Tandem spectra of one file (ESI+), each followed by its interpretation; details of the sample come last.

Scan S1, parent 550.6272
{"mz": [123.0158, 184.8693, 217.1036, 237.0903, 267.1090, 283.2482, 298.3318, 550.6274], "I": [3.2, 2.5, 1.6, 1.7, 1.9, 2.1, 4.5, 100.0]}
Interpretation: Likely inorganic or metal-containing ion. This scan alone may not settle the call. (p = 0.76). Eluted at 6.9 min.

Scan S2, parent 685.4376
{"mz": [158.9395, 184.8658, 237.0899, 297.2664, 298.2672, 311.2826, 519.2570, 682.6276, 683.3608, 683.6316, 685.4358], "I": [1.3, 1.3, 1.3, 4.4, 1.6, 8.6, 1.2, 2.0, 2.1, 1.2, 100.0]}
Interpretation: Tentative composition C37H67O7P2+. This scan alone may not settle the call. Eluted at 7.0 min.

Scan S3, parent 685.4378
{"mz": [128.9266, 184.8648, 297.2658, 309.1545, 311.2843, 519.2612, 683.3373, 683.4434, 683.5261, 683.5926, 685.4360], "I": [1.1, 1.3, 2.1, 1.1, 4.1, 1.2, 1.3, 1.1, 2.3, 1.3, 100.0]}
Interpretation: Tentative composition C37H67O7P2+. This scan alone may not settle the call. Eluted at 7.1 min.

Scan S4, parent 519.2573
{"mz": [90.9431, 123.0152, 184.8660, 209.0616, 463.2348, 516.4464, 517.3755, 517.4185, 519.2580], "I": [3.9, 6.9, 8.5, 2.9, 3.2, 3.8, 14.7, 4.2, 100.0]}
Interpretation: Tentative composition C27H34F3N4O3+. This scan alone may not settle the call. Eluted at 7.4 min.

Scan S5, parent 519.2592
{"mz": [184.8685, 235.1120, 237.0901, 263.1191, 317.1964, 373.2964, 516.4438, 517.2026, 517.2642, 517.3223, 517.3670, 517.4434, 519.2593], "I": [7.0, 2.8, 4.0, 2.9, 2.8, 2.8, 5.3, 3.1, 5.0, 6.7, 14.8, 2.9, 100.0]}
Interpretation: Tentative composition C27H34F3N4O3+. This scan alone may not settle the call. Eluted at 7.5 min.

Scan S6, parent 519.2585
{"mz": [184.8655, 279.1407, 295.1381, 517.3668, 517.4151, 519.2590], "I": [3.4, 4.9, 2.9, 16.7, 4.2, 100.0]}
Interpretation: Tentative composition C27H34F3N4O3+. This scan alone may not settle the call. Eluted at 7.5 min.

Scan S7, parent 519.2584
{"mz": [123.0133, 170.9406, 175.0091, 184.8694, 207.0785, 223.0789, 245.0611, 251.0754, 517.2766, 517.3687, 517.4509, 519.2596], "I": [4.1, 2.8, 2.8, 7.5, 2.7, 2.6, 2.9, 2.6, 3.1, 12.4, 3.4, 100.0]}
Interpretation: Tentative composition C27H34F3N4O3+. This scan alone may not settle the call. Eluted at 7.5 min.

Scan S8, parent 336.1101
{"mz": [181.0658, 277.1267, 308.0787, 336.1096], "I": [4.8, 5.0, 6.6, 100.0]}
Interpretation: Tentative composition C17H14N5O3+. This scan alone may not settle the call. Eluted at 7.5 min.

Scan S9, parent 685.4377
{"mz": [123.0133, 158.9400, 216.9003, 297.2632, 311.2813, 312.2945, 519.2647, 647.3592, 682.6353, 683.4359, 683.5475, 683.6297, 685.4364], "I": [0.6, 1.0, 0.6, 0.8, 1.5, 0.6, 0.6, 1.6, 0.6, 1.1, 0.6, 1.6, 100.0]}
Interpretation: Ion formula C42H63NaO4P+; adduct and structure open. This ion alone may not settle the call. Eluted at 7.6 min.

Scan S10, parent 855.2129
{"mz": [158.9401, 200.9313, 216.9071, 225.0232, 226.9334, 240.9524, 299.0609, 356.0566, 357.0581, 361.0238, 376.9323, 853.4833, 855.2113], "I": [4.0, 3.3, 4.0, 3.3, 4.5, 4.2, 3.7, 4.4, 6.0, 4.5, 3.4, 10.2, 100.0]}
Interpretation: Tentative composition C42H40NaO18+. This scan alone may not settle the call. Eluted at 7.7 min.

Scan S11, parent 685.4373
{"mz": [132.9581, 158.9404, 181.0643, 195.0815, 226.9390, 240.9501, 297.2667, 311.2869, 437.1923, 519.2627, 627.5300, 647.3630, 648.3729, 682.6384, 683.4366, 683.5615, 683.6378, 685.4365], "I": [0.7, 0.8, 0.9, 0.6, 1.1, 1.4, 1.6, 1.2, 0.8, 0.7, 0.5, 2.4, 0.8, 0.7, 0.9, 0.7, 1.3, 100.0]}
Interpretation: Ion formula C42H63NaO4P+; adduct and structure open. This ion alone may not settle the call. Eluted at 7.7 min.

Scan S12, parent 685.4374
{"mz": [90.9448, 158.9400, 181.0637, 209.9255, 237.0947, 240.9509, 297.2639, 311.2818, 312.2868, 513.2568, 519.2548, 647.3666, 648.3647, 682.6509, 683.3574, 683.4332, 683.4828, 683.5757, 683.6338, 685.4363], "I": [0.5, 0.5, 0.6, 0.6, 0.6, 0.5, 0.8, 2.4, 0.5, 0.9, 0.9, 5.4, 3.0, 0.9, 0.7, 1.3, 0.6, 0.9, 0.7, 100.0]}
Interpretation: Tentative composition C42H63NaO4P+. This ion alone may not settle the call. Eluted at 7.7 min.

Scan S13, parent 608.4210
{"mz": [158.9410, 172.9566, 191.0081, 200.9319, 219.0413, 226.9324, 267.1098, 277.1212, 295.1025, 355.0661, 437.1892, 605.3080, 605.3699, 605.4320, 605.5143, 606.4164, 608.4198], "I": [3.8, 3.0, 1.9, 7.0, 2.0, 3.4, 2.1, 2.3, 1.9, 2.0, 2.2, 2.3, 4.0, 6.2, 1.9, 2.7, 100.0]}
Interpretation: Tentative composition C31H64NO6P2+. This scan alone may not settle the call. Eluted at 7.9 min.

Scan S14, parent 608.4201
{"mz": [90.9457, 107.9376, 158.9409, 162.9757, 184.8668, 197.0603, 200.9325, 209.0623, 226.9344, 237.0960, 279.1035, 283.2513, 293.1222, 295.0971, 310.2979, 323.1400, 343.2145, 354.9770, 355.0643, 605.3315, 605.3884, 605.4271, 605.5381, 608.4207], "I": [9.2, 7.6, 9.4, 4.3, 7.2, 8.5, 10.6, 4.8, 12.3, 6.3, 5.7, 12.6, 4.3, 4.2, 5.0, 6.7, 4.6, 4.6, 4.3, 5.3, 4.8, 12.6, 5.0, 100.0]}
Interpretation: Tentative composition C31H64NO6P2+. This scan alone may not settle the call. Eluted at 8.0 min.

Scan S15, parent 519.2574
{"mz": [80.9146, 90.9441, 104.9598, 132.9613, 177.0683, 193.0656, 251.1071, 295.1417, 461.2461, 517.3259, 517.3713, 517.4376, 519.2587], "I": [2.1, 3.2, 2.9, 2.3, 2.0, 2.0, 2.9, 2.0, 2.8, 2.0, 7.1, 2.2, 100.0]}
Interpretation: Tentative composition C27H34F3N4O3+. This scan alone may not settle the call. Eluted at 8.1 min.

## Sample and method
Mass spectrometer: impact HD
Preparation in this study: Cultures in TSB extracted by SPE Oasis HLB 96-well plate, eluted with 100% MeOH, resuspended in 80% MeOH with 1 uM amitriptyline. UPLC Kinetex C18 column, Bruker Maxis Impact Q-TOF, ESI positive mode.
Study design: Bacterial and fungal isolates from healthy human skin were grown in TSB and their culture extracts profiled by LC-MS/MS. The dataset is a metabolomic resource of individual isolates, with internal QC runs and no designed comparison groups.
This injection: run type: pooled QC
Dataset: Human Skin Microbiome Isolates
Tags: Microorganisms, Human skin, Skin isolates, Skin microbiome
